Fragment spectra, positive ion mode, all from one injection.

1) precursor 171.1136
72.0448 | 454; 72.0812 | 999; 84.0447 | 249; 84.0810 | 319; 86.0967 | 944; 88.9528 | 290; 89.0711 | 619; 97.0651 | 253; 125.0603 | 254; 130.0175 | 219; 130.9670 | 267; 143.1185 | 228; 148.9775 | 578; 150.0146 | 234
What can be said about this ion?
Tentative composition C8H15N2O2+. Estimated probability 0.80. Retention 1.0 min.
Peaks: 72.0448 C3H6NO+ (loss of C5H9NO) | 72.0812 C4H10N+ (loss of C4H5NO2) | 84.0447 C4H6NO+ (loss of C4H9NO) | 84.0810 C5H10N+ (loss of C3H5NO2) | 86.0967 C5H12N+ (loss of C3H3NO2) | 89.0711 C3H9N2O+ (loss of C5H6O) | 97.0651 C6H9O+ (loss of C2H6N2O) | 125.0603 C7H9O2+ (loss of CH6N2) | 143.1185 C7H15N2O+ (loss of CO)

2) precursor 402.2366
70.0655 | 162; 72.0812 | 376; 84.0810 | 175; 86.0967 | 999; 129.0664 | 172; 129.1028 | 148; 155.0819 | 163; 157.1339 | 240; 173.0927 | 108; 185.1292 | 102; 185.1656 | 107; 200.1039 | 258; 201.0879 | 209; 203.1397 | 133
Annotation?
By mass alone: 173.0927 C7H13N2O3+, 157.1339 C8H17N2O+, 155.0819 C7H11N2O2+, 129.1028 C6H13N2O+, 129.0664 C5H9N2O2+, 86.0967 C5H12N+, 84.0810 C5H10N+, 72.0812 C4H10N+, 70.0655 C4H8N+. Retention 1.0 min.

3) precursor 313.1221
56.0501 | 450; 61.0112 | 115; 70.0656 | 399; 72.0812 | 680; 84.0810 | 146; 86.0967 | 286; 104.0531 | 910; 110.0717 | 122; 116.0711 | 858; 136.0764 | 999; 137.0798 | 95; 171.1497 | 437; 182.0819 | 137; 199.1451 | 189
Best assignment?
[M+H]+ of C14H20N2O4S; probably Methionyl-tyrosine, CSCCC(N)C(=O)NC(Cc1ccc(O)cc1)C(=O)O or a near isomer. Likely class: Carboxylic acids and derivatives. Estimated probability 0.76. Retention 1.0 min.
Candidates for C14H20N2O4S [M+H]+, with the chance of each: Methionyl-tyrosine, CSCCC(N)C(=O)NC(Cc1ccc(O)cc1)C(=O)O: 76% | other: 24%
Peaks: 56.0501 C3H6N+ | 61.0112 C2H5S+ | 70.0656 C4H8N+ | 72.0812 C4H10N+ | 84.0810 C5H10N+ | 86.0967 C5H12N+ | 104.0531 C4H10NS+ | 116.0711 C5H10NO2+ (loss of C9H11NO2S) | 136.0764 C8H10NO+ (loss of C6H11NO3S) | 182.0819 C9H12NO3+ (loss of C5H9NOS) | 199.1451 C10H19N2O2+ (loss of C4H2O2S)

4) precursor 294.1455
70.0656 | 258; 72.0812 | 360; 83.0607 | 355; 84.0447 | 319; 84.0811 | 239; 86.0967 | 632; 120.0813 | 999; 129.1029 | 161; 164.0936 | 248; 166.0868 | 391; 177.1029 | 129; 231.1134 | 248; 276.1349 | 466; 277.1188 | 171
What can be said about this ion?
[M+H]+ of C14H19N3O4; a weak lead is Gln-Phe, NC(=O)CCC(N)C(=O)NC(Cc1ccccc1)C(=O)O or something close to it. Likely class: Carboxylic acids and derivatives. Estimated probability 0.52. Retention 1.1 min.
Candidates for C14H19N3O4 [M+H]+, with the chance of each: Gln-Phe, NC(=O)CCC(N)C(=O)NC(Cc1ccccc1)C(=O)O: 42% | Phe-Gln, NC(=O)CCC(NC(=O)C(N)Cc1ccccc1)C(=O)O: 3% | other: 55%
Peaks: 70.0656 C4H8N+ | 72.0812 C4H10N+ | 83.0607 C4H7N2+ | 84.0447 C4H6NO+ | 84.0811 C5H10N+ | 86.0967 C5H12N+ | 120.0813 C8H10N+ (loss of C6H10N2O4) | 129.1029 C6H13N2O+ (loss of C8H7NO3) | 166.0868 C9H12NO2+ (loss of C5H8N2O2) | 177.1029 C10H13N2O+ (loss of C4H7NO3) | 231.1134 C13H15N2O2+ (loss of CH5NO2) | 276.1349 C14H18N3O3+ (loss of H2O) | 277.1188 C14H17N2O4+ (loss of NH3)

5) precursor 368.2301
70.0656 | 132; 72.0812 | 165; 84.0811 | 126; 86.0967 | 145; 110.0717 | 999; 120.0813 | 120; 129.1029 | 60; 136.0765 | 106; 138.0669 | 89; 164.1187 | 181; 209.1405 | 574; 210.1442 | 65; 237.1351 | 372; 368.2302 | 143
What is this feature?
Ion C17H30N5O4+, likely [M+H]+ of C17H29N5O4; structure open. Estimated probability 0.99. Retention 1.1 min.
Candidates for C17H29N5O4 [M+H]+, with the chance of each: CCC(C)C(NC(=O)C(NC(=O)C(N)Cc1cnc[nH]1)C(C)C)C(=O)O: 17% | CC(C)CC(NC(=O)C(NC(=O)C(N)Cc1cnc[nH]1)C(C)C)C(=O)O: 6% | other: 77%
Peaks: 70.0656 C4H8N+ | 72.0812 C4H10N+ | 84.0811 C5H10N+ | 86.0967 C5H12N+ | 110.0717 C5H8N3+ | 120.0813 C8H10N+ | 129.1029 C6H13N2O+ | 136.0765 C8H10NO+ | 138.0669 C6H8N3O+ | 164.1187 C9H14N3+ | 209.1405 C10H17N4O+ (loss of C7H13NO3) | 237.1351 C11H17N4O2+ (loss of C6H13NO2) | 368.2302 C17H30N5O4+ precursor

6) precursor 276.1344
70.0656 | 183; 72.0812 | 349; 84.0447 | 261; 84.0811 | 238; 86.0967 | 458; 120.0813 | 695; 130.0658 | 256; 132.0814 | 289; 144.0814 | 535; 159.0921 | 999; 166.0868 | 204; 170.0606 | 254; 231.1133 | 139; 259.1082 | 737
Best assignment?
[M+H]+ of C14H17N3O3; a weak lead is tryptophylalanine, CC(NC(=O)C(N)Cc1c[nH]c2ccccc12)C(=O)O or something close to it. Likely class: Carboxylic acids and derivatives. Estimated probability 0.64. Retention 1.2 min.
Candidates for C14H17N3O3 [M+H]+, with the chance of each: tryptophylalanine, CC(NC(=O)C(N)Cc1c[nH]c2ccccc12)C(=O)O: 64% | Alanyl-tryptophan, CC(N)C(=O)NC(Cc1c[nH]c2ccccc12)C(=O)O: 4% | other: 32%
Peaks: 70.0656 C4H8N+ | 72.0812 C4H10N+ | 84.0447 C4H6NO+ (loss of C10H12N2O2) | 84.0811 C5H10N+ (loss of C9H8N2O3) | 86.0967 C5H12N+ (loss of C9H6N2O3) | 120.0813 C8H10N+ (loss of C6H8N2O3) | 130.0658 C9H8N+ (loss of C5H10N2O3) | 132.0814 C9H10N+ (loss of C5H8N2O3) | 144.0814 C10H10N+ (loss of C4H8N2O3) | 159.0921 C10H11N2+ (loss of C4H7NO3) | 166.0868 C9H12NO2+ (loss of C5H6N2O) | 170.0606 C11H8NO+ (loss of C3H10N2O2) | 231.1133 C13H15N2O2+ (loss of CH3NO) | 259.1082 C14H15N2O3+ (loss of NH3)

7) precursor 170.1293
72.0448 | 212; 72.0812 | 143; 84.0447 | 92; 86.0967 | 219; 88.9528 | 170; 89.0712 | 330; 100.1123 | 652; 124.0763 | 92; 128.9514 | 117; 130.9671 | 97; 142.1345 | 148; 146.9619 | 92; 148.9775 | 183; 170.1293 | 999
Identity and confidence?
Tentative composition C8H16N3O+. The call may need more than this one scan. Estimated probability 0.82. Retention 1.3 min.
Candidates for C8H15N3O [M+H]+, with the chance of each: 2-amino-4-pentyl-1,4-dihydroimidazol-5-one, CCCCCC1N=C(N)NC1=O: 35% | 2-amino-4-methyl-4-(2-methylpropyl)-1H-imidazol-5-one, CC(C)CC1(C)N=C(N)NC1=O: 3% | other: 62%
Peaks: 72.0448 C3H6NO+ (loss of C5H10N2) | 72.0812 C4H10N+ (loss of C4H6N2O) | 84.0447 C4H6NO+ (loss of C4H10N2) | 86.0967 C5H12N+ (loss of C3H4N2O) | 89.0712 C3H9N2O+ (loss of C5H7N) | 100.1123 C6H14N+ (loss of C2H2N2O) | 124.0763 C7H10NO+ (loss of CH6N2) | 142.1345 C7H16N3+ (loss of CO) | 170.1293 C8H16N3O+ precursor

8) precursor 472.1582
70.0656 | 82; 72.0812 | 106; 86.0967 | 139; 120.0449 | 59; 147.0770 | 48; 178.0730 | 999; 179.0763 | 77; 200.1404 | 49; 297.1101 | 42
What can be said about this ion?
Tentatively 10-Formyldihydrofolate, Nc1nc2c(c(=O)[nH]1)N=C(CN(C=O)c1ccc(C(=O)NC(CCC(=O)O)C(=O)O)cc1)CN2 (C20H21N7O7, [M+H]+). Likely class: Carboxylic acids and derivatives. Estimated probability 0.67. Retention 1.4 min.
Candidates for C20H21N7O7 [M+H]+, with the chance of each: 10-Formyldihydrofolate, Nc1nc2c(c(=O)[nH]1)N=C(CN(C=O)c1ccc(C(=O)NC(CCC(=O)O)C(=O)O)cc1)CN2: 67% | Nc1nc2c(c(=O)[nH]1)N=C(CNc1ccc(C(=O)NC(CCC(=O)OC=O)C(=O)O)cc1)CN2: 7% | Nc1nc2c(c(=O)[nH]1)N(C=O)C(CNc1ccc(C(=O)NC(CCC(=O)O)C(=O)O)cc1)C=N2: 5% | Nc1nc2c(c(=O)[nH]1)N=C(CNc1ccc(C(=O)N(C=O)C(CCC(=O)O)C(=O)O)cc1)CN2: 4% | other: 17%
Peaks: 70.0656 C4H8N+ | 72.0812 C4H10N+ | 86.0967 C5H12N+ | 120.0449 C7H6NO+ | 147.0770 C5H11N2O3+ | 178.0730 C7H8N5O+

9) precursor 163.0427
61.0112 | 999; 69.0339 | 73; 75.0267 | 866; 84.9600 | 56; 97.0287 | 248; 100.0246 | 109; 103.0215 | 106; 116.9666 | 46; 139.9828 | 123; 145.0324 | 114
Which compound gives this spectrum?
Tentatively 5-methylsulfanyl-3-oxopentanoic acid, CSCCC(=O)CC(=O)O (C6H10O3S, [M+H]+). Estimated probability 0.51. Retention 1.4 min.
Candidates for C6H10O3S [M+H]+, with the chance of each: 5-methylsulfanyl-3-oxopentanoic acid, CSCCC(=O)CC(=O)O: 51% | other: 49%
Peaks: 61.0112 C2H5S+ (loss of C4H6O3) | 69.0339 C4H5O+ (loss of C2H6O2S) | 75.0267 C3H7S+ (loss of C3H4O3) | 97.0287 C5H5O2+ (loss of CH6OS) | 103.0215 C4H7OS+ (loss of C2H4O2) | 145.0324 C6H9O2S+ (loss of H2O)

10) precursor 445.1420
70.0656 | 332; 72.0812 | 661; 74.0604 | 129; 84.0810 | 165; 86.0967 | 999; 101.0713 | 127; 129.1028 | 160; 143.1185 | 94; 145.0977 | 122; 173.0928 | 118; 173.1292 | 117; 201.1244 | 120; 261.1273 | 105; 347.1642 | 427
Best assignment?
Tentative composition C15H30N2O9PS+. Estimated probability 0.71. Retention 1.5 min.
Peaks: 70.0656 C4H8N+ | 72.0812 C4H10N+ | 74.0604 C3H8NO+ | 84.0810 C5H10N+ | 86.0967 C5H12N+ | 101.0713 C4H9N2O+ | 129.1028 C6H13N2O+ | 143.1185 C7H15N2O+ | 145.0977 C6H13N2O2+ | 173.0928 C7H13N2O3+ | 173.1292 C8H17N2O2+ | 201.1244 C9H17N2O3+ | 261.1273 C11H21N2O3S+ (loss of C4H9O6P) | 347.1642 C15H27N2O5S+ (loss of H3PO4)

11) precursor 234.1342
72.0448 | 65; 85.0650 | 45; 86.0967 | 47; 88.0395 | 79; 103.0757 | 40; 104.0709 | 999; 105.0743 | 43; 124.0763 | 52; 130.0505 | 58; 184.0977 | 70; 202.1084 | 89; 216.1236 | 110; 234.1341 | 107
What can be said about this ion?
Tentatively Methyl pantothenate, COC(=O)CCNC(=O)C(O)C(C)(C)CO (C10H19NO5, [M+H]+). Estimated probability 0.65. Retention 1.6 min.
Candidates for C10H19NO5 [M+H]+, with the chance of each: Methyl pantothenate, COC(=O)CCNC(=O)C(O)C(C)(C)CO: 65% | other: 35%
Peaks: 72.0448 C3H6NO+ (loss of C7H14O4) | 85.0650 C5H9O+ (loss of C5H11NO4) | 86.0967 C5H12N+ (loss of C5H8O5) | 88.0395 C3H6NO2+ (loss of C7H14O3) | 103.0757 C5H11O2+ (loss of C5H9NO3) | 104.0709 C4H10NO2+ (loss of C6H10O3) | 124.0763 C7H10NO+ (loss of C3H10O4) | 130.0505 C5H8NO3+ (loss of C5H12O2) | 184.0977 C9H14NO3+ (loss of CH6O2) | 202.1084 C9H16NO4+ (loss of CH4O) | 216.1236 C10H18NO4+ (loss of H2O) | 234.1341 C10H20NO5+ precursor

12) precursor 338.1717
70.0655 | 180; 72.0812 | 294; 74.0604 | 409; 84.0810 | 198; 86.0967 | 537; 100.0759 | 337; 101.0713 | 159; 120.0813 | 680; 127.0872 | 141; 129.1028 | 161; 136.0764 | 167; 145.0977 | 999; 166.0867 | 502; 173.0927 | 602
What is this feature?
[M+H]+ of C16H23N3O5; a weak lead is Thr-Ala-Phe, CC(NC(=O)C(N)C(C)O)C(=O)NC(Cc1ccccc1)C(=O)O or something close to it. Estimated probability 0.52. Retention 1.6 min.
Candidates for C16H23N3O5 [M+H]+, with the chance of each: Thr-Ala-Phe, CC(NC(=O)C(N)C(C)O)C(=O)NC(Cc1ccccc1)C(=O)O: 27% | Ala-Thr-Phe, CC(N)C(=O)NC(C(=O)NC(Cc1ccccc1)C(=O)O)C(C)O: 5% | other: 68%
Peaks: 70.0655 C4H8N+ | 72.0812 C4H10N+ | 74.0604 C3H8NO+ | 84.0810 C5H10N+ | 86.0967 C5H12N+ | 100.0759 C5H10NO+ | 101.0713 C4H9N2O+ | 120.0813 C8H10N+ | 127.0872 C6H11N2O+ | 129.1028 C6H13N2O+ | 136.0764 C8H10NO+ | 145.0977 C6H13N2O2+ (loss of C10H11NO3) | 166.0867 C9H12NO2+ (loss of C7H12N2O3) | 173.0927 C7H13N2O3+ (loss of C9H11NO2)

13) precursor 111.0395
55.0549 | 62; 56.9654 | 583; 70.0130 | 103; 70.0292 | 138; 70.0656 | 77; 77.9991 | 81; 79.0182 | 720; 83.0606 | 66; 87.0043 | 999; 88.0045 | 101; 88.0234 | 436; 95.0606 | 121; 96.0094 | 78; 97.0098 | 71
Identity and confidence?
No annotation. Retention 1.7 min.

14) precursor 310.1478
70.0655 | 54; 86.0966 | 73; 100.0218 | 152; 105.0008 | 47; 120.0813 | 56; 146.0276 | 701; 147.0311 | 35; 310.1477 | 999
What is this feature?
Formula candidates: C16H24NO3S+ (score 0.86, explains 81%). The first would be C16H23NO3S as [M+H]+. If C16H24NO3S+: fragment formulas: 146.0276 C5H8NO2S+, 120.0813 C8H10N+, 105.0008 C3H5O2S+, 100.0218 C4H6NS+, 86.0966 C5H12N+, 70.0655 C4H8N+. Retention 1.7 min.

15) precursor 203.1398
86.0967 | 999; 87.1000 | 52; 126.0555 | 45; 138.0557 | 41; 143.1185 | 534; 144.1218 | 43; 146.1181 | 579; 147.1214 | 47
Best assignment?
[M+H]+ of C9H18N2O3; a weak lead is methyl (2S)-2-[(2-aminoacetyl)amino]-4-methylpentanoate, COC(=O)C(CC(C)C)NC(=O)CN or something close to it. Likely class: Carboxylic acids and derivatives. Estimated probability 0.65. Retention 1.7 min.
Candidates for C9H18N2O3 [M+H]+, with the chance of each: methyl (2S)-2-[(2-aminoacetyl)amino]-4-methylpentanoate, COC(=O)C(CC(C)C)NC(=O)CN: 65% | methyl (2S,3S)-2-[(2-aminoacetyl)amino]-3-methylpentanoate, CCC(C)C(NC(=O)CN)C(=O)OC: 3% | other: 32%
Peaks: 86.0967 C5H12N+ (loss of C4H7NO3) | 126.0555 C6H8NO2+ (loss of C3H11NO) | 143.1185 C7H15N2O+ (loss of C2H4O2) | 146.1181 C7H16NO2+ (loss of C2H3NO)

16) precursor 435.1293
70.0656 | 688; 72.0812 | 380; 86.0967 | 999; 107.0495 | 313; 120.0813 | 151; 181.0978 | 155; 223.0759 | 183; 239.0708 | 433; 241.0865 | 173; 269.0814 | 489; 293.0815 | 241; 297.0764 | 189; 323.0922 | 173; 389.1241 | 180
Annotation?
Losses from the precursor: CH2O2 to 389.1241. By mass alone: 120.0813 C8H10N+, 107.0495 C7H7O+, 86.0967 C5H12N+, 72.0812 C4H10N+, 70.0656 C4H8N+. Retention 1.7 min.

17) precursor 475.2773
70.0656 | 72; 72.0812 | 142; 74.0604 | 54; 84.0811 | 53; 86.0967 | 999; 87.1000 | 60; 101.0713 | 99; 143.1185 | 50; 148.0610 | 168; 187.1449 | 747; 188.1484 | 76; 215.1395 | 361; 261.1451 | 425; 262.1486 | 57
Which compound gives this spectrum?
Ion C21H39N4O8+, likely [M+H]+ of C21H38N4O8; structure open. Estimated probability 0.89. Retention 1.8 min.
Peaks: 70.0656 C4H8N+ | 72.0812 C4H10N+ | 74.0604 C3H8NO+ | 84.0811 C5H10N+ | 86.0967 C5H12N+ | 101.0713 C4H9N2O+ | 143.1185 C7H15N2O+ | 148.0610 C5H10NO4+ | 187.1449 C9H19N2O2+ | 215.1395 C10H19N2O3+ | 261.1451 C11H21N2O5+

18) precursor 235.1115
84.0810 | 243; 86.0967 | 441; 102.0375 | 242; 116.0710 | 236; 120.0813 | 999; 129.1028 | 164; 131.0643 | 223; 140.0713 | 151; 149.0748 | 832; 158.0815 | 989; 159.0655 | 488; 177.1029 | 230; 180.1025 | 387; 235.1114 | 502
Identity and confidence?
Tentative composition C9H19N2O3S+. Likely class: Carboxylic acids and derivatives. Estimated probability 0.70. Retention 2.0 min.
Peaks: 84.0810 C5H10N+ (loss of C4H9NO3S) | 86.0967 C5H12N+ (loss of C4H7NO3S) | 102.0375 C4H8NS+ (loss of C5H11NO3) | 116.0710 C5H10NO2+ (loss of C4H9NOS) | 120.0813 C8H10N+ (loss of CH9NO3S) | 129.1028 C6H13N2O+ (loss of C3H6O2S) | 131.0643 C5H11N2S+ (loss of C4H8O3) | 140.0713 C7H10NO2+ (loss of C2H9NOS) | 149.0748 C5H13N2OS+ (loss of C4H6O2) | 158.0815 C7H12NO3+ (loss of C2H7NS) | 235.1114 C9H19N2O3S+ precursor

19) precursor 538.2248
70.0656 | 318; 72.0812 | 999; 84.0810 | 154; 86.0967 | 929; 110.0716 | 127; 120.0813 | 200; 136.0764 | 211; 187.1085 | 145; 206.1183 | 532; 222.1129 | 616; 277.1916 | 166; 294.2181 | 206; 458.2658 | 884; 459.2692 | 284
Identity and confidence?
Ion C25H36N3O8S+, likely [M+H]+ of C25H35N3O8S; structure open. Estimated probability 0.89. Retention 2.1 min.
Peaks: 70.0656 C4H8N+ | 72.0812 C4H10N+ | 84.0810 C5H10N+ | 86.0967 C5H12N+ | 110.0716 C5H8N3+ | 120.0813 C8H10N+ | 136.0764 C8H10NO+ | 187.1085 C8H15N2O3+ | 206.1183 C12H16NO2+ | 222.1129 C12H16NO3+ | 277.1916 C16H25N2O2+ | 294.2181 C16H28N3O2+ | 458.2658 C25H36N3O5+ (loss of SO3)

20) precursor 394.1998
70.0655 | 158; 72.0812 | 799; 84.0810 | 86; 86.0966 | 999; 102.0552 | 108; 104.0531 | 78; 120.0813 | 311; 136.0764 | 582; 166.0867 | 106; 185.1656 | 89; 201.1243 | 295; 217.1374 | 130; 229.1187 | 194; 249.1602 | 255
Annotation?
[M+H]+ of C19H27N3O6; a weak lead is Glu-Val-Phe, CC(C)C(NC(=O)C(N)CCC(=O)O)C(=O)NC(Cc1ccccc1)C(=O)O or something close to it. Estimated probability 0.53. Retention 2.1 min.
Peaks: 70.0655 C4H8N+ | 72.0812 C4H10N+ | 84.0810 C5H10N+ | 86.0966 C5H12N+ | 102.0552 C4H8NO2+ | 120.0813 C8H10N+ | 136.0764 C8H10NO+ | 166.0867 C9H12NO2+ | 185.1656 C10H21N2O+ | 201.1243 C9H17N2O3+ (loss of C10H11NO3) | 229.1187 C10H17N2O4+ (loss of C9H11NO2) | 249.1602 C14H21N2O2+ (loss of C5H7NO4)

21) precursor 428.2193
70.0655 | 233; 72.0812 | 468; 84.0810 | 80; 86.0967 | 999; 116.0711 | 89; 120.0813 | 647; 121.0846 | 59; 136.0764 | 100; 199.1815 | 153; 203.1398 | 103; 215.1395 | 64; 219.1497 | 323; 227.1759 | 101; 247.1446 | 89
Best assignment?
[M+H]+ of C23H29N3O5; a weak lead is Val-Phe-Tyr, CC(C)C(N)C(=O)NC(Cc1ccccc1)C(=O)NC(Cc1ccc(O)cc1)C(=O)O or something close to it. Likely class: Polypeptides. Estimated probability 0.61. Retention 2.3 min.
Candidates for C23H29N3O5 [M+H]+, with the chance of each: Val-Phe-Tyr, CC(C)C(N)C(=O)NC(Cc1ccccc1)C(=O)NC(Cc1ccc(O)cc1)C(=O)O: 61% | Phe-Val-Tyr, CC(C)C(NC(=O)C(N)Cc1ccccc1)C(=O)NC(Cc1ccc(O)cc1)C(=O)O: 9% | other: 30%
Peaks: 70.0655 C4H8N+ | 72.0812 C4H10N+ | 84.0810 C5H10N+ | 86.0967 C5H12N+ | 116.0711 C5H10NO2+ | 120.0813 C8H10N+ | 136.0764 C8H10NO+ | 199.1815 C11H23N2O+ | 203.1398 C9H19N2O3+ | 215.1395 C10H19N2O3+ | 219.1497 C13H19N2O+ | 227.1759 C12H23N2O2+ | 247.1446 C14H19N2O2+ (loss of C9H11NO3)

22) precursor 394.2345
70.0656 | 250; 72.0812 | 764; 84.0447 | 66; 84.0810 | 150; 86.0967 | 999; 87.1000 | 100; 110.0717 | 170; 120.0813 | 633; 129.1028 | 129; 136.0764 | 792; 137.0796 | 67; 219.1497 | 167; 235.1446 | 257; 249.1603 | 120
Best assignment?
Ion C20H32N3O5+, likely [M+H]+ of C20H31N3O5; structure open. Estimated probability 0.97. Retention 2.3 min.
Candidates for C20H31N3O5 [M+H]+, with the chance of each: Tyr-Val-Leu, CC(C)CC(NC(=O)C(NC(=O)C(N)Cc1ccc(O)cc1)C(C)C)C(=O)O: 7% | Val-Tyr-Ile, CCC(C)C(NC(=O)C(Cc1ccc(O)cc1)NC(=O)C(N)C(C)C)C(=O)O: 3% | other: 90%
Peaks: 70.0656 C4H8N+ | 72.0812 C4H10N+ | 84.0447 C4H6NO+ | 84.0810 C5H10N+ | 86.0967 C5H12N+ | 110.0717 C5H8N3+ | 120.0813 C8H10N+ | 129.1028 C6H13N2O+ | 136.0764 C8H10NO+ | 219.1497 C13H19N2O+ (loss of C7H13NO4) | 235.1446 C13H19N2O2+ (loss of C7H13NO3) | 249.1603 C14H21N2O2+ (loss of C6H11NO3)

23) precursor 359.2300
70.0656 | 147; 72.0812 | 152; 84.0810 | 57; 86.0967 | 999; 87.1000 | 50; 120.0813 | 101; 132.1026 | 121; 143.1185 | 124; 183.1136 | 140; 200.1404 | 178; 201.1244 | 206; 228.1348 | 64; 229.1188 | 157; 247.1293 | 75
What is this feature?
[M+H]+ of C16H30N4O5; a weak lead is Asn-Leu-Ile, CCC(C)C(NC(=O)C(CC(C)C)NC(=O)C(N)CC(N)=O)C(=O)O or something close to it. Likely class: Polypeptides. Estimated probability 0.52. Retention 2.3 min.
Peaks: 70.0656 C4H8N+ | 72.0812 C4H10N+ | 84.0810 C5H10N+ | 86.0967 C5H12N+ | 120.0813 C8H10N+ | 132.1026 C6H14NO2+ | 143.1185 C7H15N2O+ | 183.1136 C9H15N2O2+ (loss of C7H16N2O3) | 200.1404 C9H18N3O2+ (loss of C7H13NO3) | 201.1244 C9H17N2O3+ (loss of C7H14N2O2) | 228.1348 C10H18N3O3+ (loss of C6H13NO2) | 229.1188 C10H17N2O4+ (loss of C6H14N2O) | 247.1293 C10H19N2O5+ (loss of C6H12N2)

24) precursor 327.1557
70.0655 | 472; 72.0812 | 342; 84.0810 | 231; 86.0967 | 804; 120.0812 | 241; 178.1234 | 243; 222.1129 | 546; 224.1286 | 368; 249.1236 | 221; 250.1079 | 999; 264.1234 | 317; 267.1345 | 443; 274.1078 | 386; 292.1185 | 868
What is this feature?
Losses from the precursor: H2O + NH3 to 292.1185, C2H4O2 to 267.1345. Formula candidates: C15H23N2O6+ (score 0.64, explains 90%). The first would be C15H22N2O6 as [M+H]+. If C15H23N2O6+: main product ions: 292.1185 C15H18NO5+, 274.1078 C15H16NO4+, 267.1345 C13H19N2O4+, 264.1234 C14H18NO4+, 250.1079 C13H16NO4+, 249.1236 C13H17N2O3+, 224.1286 C12H18NO3+, 222.1129 C12H16NO3+, 178.1234 C11H16NO+, 120.0812 C8H10N+, 86.0967 C5H12N+, 84.0810 C5H10N+, 72.0812 C4H10N+, 70.0655 C4H8N+. Retention 2.3 min.

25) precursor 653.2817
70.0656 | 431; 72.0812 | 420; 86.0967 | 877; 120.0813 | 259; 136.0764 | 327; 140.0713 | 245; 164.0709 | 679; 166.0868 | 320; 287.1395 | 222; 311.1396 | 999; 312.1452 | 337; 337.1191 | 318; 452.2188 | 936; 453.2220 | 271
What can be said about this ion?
By mass alone: 140.0713 C7H10NO2+, 136.0764 C8H10NO+, 120.0813 C8H10N+, 86.0967 C5H12N+, 72.0812 C4H10N+, 70.0656 C4H8N+. Retention 2.3 min.

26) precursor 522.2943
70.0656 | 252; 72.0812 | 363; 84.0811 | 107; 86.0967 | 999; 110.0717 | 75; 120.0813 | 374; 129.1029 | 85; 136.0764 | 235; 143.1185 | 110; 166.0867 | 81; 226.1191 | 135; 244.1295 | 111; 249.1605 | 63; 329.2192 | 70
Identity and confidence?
Tentative composition C25H40N5O7+. Estimated probability 0.72. Retention 2.6 min.
Peaks: 70.0656 C4H8N+ | 72.0812 C4H10N+ | 84.0811 C5H10N+ | 86.0967 C5H12N+ | 110.0717 C5H8N3+ | 120.0813 C8H10N+ | 129.1029 C6H13N2O+ | 136.0764 C8H10NO+ | 143.1185 C7H15N2O+ | 166.0867 C9H12NO2+ | 226.1191 C10H16N3O3+ | 244.1295 C10H18N3O4+ | 249.1605 C14H21N2O2+ | 329.2192 C15H29N4O4+ (loss of C10H11NO3)

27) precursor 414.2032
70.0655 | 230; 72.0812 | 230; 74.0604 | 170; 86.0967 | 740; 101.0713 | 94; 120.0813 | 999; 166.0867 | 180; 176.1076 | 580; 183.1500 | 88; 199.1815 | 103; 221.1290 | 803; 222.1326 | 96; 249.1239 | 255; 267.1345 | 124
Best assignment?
[M+H]+ of C22H27N3O5; a weak lead is Phe-Thr-Phe, CC(O)C(NC(=O)C(N)Cc1ccccc1)C(=O)NC(Cc1ccccc1)C(=O)O or something close to it. Likely class: Polypeptides. Estimated probability 0.52. Retention 2.6 min.
Candidates for C22H27N3O5 [M+H]+, with the chance of each: Phe-Thr-Phe, CC(O)C(NC(=O)C(N)Cc1ccccc1)C(=O)NC(Cc1ccccc1)C(=O)O: 11% | Thr-Phe-Phe, CC(O)C(N)C(=O)NC(Cc1ccccc1)C(=O)NC(Cc1ccccc1)C(=O)O: 3% | other: 86%
Peaks: 70.0655 C4H8N+ | 72.0812 C4H10N+ | 74.0604 C3H8NO+ | 86.0967 C5H12N+ | 101.0713 C4H9N2O+ | 120.0813 C8H10N+ | 166.0867 C9H12NO2+ | 176.1076 C11H14NO+ | 183.1500 C10H19N2O+ | 221.1290 C12H17N2O2+ (loss of C10H11NO3) | 249.1239 C13H17N2O3+ (loss of C9H11NO2) | 267.1345 C13H19N2O4+ (loss of C9H9NO)

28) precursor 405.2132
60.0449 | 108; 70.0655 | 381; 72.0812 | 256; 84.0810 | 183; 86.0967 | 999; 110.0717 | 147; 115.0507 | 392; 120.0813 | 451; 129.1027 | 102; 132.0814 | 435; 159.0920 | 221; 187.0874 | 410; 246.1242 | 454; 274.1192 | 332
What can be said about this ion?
Ion C20H29N4O5+, likely [M+H]+ of C20H28N4O5; structure open. Likely class: Carboxylic acids and derivatives. Estimated probability 0.98. Retention 2.6 min.
Candidates for C20H28N4O5 [M+H]+, with the chance of each: CCC(C)C(NC(=O)C(Cc1c[nH]c2ccccc12)NC(=O)C(N)CO)C(=O)O: 22% | CC(C)CC(NC(=O)C(Cc1c[nH]c2ccccc12)NC(=O)C(N)CO)C(=O)O: 9% | other: 69%
Peaks: 60.0449 C2H6NO+ | 70.0655 C4H8N+ | 72.0812 C4H10N+ | 84.0810 C5H10N+ | 86.0967 C5H12N+ | 110.0717 C5H8N3+ | 115.0507 C4H7N2O2+ | 120.0813 C8H10N+ | 129.1027 C6H13N2O+ | 132.0814 C9H10N+ | 159.0920 C10H11N2+ | 187.0874 C11H11N2O+ | 246.1242 C13H16N3O2+ (loss of C7H13NO3) | 274.1192 C14H16N3O3+ (loss of C6H13NO2)

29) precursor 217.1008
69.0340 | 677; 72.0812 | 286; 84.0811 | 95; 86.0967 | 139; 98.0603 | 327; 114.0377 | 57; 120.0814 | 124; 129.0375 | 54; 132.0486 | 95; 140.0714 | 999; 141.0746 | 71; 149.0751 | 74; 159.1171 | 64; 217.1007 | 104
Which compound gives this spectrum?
Ion C9H17N2O2S+, likely [M+H]+ of C9H16N2O2S; structure open. Likely class: Carboxylic acids and derivatives. Estimated probability 0.79. Retention 2.7 min.
Peaks: 69.0340 C4H5O+ (loss of C5H12N2OS) | 72.0812 C4H10N+ (loss of C5H7NO2S) | 84.0811 C5H10N+ (loss of C4H7NO2S) | 86.0967 C5H12N+ (loss of C4H5NO2S) | 98.0603 C5H8NO+ (loss of C4H9NOS) | 114.0377 C5H8NS+ (loss of C4H9NO2) | 120.0814 C8H10N+ (loss of CH7NO2S) | 129.0375 C6H9OS+ (loss of C3H8N2O) | 132.0486 C5H10NOS+ (loss of C4H7NO) | 140.0714 C7H10NO2+ (loss of C2H7NS) | 149.0751 C5H13N2OS+ (loss of C4H4O) | 217.1007 C9H17N2O2S+ precursor

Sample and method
Sample origin: Mus musculus
Instrument: Q-Exactive
Material: feces
Title: assorted dataset
MassIVE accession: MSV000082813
